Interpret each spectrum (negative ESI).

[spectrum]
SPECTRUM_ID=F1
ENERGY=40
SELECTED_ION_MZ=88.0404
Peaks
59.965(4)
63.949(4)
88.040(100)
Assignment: Composition C3H6NO2-; not identified further. May be an in-source fragment. Observed at 6.4 min.

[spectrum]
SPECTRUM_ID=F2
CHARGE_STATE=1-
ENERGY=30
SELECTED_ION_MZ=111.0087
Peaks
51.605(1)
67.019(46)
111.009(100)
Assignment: Mass differences fit CO2 to 67.019. Ion C5H3O3-, likely [M-H]- of C5H4O3; structure open. A better scan would help confirm this. Observed at 6.3 min.
Ranked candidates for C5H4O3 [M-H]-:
  Citraconic anhydride, CC1=CC(=O)OC1=O: 0.13
  4-hydroxy-5-methylidenefuran-2-one, C=C1OC(=O)C=C1O: 0.07
  C=C1C=C(O)C(=O)O1 (in silico): 0.03
  none of these: 0.77

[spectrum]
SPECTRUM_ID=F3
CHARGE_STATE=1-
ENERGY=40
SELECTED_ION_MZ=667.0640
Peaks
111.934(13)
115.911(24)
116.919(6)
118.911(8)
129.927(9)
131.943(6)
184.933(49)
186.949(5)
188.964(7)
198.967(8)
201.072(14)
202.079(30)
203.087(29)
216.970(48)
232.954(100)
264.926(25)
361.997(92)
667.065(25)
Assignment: Reads as inorganic or metal-containing ion. Observed at 6.5 min.

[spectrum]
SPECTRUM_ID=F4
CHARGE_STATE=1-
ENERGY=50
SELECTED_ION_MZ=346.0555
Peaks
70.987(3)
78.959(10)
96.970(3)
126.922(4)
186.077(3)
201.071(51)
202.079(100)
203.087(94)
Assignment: Tentative composition C10H13N5O7P-. Some main peaks are unassigned, so the spectrum may be mixed. Observed at 6.4 min.

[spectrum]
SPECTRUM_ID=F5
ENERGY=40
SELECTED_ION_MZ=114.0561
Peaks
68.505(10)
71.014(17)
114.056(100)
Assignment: Composition C5H8NO2-; not identified further. A better scan would help confirm this. Observed at 6.4 min.

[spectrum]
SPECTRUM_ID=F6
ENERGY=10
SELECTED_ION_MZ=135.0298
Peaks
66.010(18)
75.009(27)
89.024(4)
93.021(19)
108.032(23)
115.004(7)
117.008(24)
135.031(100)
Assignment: Mass differences fit C2H4O2 to 75.009. Fragments: 89.024 C3H5O3-, 75.009 C2H3O3-. Composition C4H7O5-; not identified further. The spectrum may be mixed. Observed at 6.2 min.

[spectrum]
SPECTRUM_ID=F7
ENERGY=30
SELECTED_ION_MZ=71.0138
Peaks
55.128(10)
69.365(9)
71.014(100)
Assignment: Tentative composition C3H3O2-. A better scan would help confirm this. Observed at 6.3 min.

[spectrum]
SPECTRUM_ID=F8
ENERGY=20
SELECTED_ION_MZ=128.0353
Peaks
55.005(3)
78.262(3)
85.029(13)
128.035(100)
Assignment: Mass differences fit HNCO to 85.029. Composition C5H6NO3-; not identified further. A better scan would help confirm this. Observed at 6.4 min.

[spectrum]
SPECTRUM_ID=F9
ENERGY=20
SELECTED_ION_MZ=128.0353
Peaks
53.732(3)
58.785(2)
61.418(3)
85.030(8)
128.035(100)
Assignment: Mass differences fit HNCO to 85.030. Composition C5H6NO3-; not identified further. A better scan would help confirm this. Observed at 6.2 min.

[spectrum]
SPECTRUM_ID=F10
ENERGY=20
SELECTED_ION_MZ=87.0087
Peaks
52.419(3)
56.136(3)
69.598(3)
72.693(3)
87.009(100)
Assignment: Composition C3H3O3-; not identified further. This ion alone may not settle the call. Observed at 6.2 min.

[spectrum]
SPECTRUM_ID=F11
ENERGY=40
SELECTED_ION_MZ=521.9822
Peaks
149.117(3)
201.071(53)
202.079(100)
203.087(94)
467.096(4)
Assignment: Composition C10H15N5O14P3-; not identified further. Observed at 6.4 min.

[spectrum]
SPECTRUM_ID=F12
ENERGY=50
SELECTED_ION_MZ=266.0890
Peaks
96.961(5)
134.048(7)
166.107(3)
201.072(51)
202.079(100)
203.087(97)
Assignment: Tentative composition C10H12N5O4-. Some main peaks are unassigned, so the spectrum may be mixed. Observed at 6.2 min.

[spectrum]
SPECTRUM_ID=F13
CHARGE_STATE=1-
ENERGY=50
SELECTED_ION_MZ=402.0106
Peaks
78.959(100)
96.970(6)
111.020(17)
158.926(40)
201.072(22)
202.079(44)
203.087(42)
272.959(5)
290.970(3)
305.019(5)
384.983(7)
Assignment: Likely Cytidine 5'-diphosphate, N=c1ccn(C2OC(COP(=O)(O)OP(=O)(O)O)C(O)C2O)c(O)n1 (C9H15N3O11P2, [M-H]-). Observed at 6.2 min.

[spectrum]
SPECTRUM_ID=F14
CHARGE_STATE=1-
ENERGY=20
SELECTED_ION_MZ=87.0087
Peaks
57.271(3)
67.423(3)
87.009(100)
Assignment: Tentative composition C3H3O3-. This ion alone may not settle the call. Observed at 6.4 min.

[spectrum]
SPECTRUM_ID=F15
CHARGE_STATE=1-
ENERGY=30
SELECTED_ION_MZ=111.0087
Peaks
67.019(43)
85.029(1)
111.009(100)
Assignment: Mass differences fit CO2 to 67.019. Ion C5H3O3-, likely [M-H]- of C5H4O3; structure open. Observed at 6.4 min.
Ranked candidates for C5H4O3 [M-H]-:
  Citraconic anhydride, CC1=CC(=O)OC1=O: 0.09
  2-Furoic acid, O=C(O)c1ccco1: 0.05
  4-hydroxy-5-methylidenefuran-2-one, C=C1OC(=O)C=C1O: 0.04
  3-Furoic acid, O=C(O)c1ccoc1: 0.04
  C=C1C=C(O)C(=O)O1 (in silico): 0.03
  none of these: 0.75

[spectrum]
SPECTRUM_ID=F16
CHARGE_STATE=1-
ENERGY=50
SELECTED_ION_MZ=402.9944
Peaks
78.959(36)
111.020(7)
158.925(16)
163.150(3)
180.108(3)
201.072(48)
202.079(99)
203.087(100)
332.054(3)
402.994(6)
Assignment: Composition C9H13N2O12P2-; not identified further. Some main peaks are unassigned, so the spectrum may be mixed. Observed at 6.4 min.

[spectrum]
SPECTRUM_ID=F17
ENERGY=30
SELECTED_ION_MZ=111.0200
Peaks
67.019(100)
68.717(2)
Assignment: Composition C4H3N2O2-; not identified further. A better scan would help confirm this. The spectrum may be mixed. Observed at 6.4 min.

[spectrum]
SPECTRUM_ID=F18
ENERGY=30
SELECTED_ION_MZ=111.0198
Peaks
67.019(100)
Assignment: Composition C4H3N2O2-; not identified further. A better scan would help confirm this. The spectrum may be mixed. Observed at 6.3 min.

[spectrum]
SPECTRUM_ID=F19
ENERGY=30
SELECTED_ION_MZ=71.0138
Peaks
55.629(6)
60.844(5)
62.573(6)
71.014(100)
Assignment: Tentative composition C3H3O2-. A better scan would help confirm this. Observed at 6.1 min.

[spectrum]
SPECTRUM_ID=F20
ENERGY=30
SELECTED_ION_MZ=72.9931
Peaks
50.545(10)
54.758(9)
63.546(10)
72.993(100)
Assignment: Tentative composition C2HO3-. This ion alone may not settle the call. The spectrum may be mixed. Observed at 6.1 min.

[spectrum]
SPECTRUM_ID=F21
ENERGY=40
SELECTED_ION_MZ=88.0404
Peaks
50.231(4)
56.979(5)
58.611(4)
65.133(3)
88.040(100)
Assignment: Composition C3H6NO2-; not identified further. May be an in-source fragment. Observed at 6.2 min.

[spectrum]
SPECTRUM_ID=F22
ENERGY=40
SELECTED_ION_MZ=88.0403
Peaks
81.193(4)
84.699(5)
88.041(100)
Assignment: Tentative composition C3H6NO2-. May be an in-source fragment. Observed at 6.4 min.

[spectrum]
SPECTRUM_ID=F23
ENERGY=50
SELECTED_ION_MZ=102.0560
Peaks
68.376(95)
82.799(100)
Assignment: Tentative composition C4H8NO2-. May be an in-source fragment. Some main peaks are unassigned, so the spectrum may be mixed. Observed at 6.3 min.

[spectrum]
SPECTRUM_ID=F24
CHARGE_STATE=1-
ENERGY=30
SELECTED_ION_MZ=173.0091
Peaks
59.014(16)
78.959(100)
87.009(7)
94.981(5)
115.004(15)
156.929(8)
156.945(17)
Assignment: Main product ions: 115.004 C4H3O4-, 87.009 C3H3O3-, 59.014 C2H3O2-. Tentative composition C6H5O6-. Some main peaks are unassigned, so the spectrum may be mixed. Observed at 6.2 min.

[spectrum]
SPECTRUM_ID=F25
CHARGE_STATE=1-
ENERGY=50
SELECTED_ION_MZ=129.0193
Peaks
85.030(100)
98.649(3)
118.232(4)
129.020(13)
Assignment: Mass differences fit CO2 to 85.030. Composition C5H5O4-; not identified further. A better scan would help confirm this. Observed at 6.3 min.

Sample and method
Instrument: Thermo Orbitrap Exploris 120
Run type: pooled QC
Run details: material: Colon; chromatography: HILIC; Premier ZHILIC column (2.1 × 100 mm, 1.7 μm)
Title: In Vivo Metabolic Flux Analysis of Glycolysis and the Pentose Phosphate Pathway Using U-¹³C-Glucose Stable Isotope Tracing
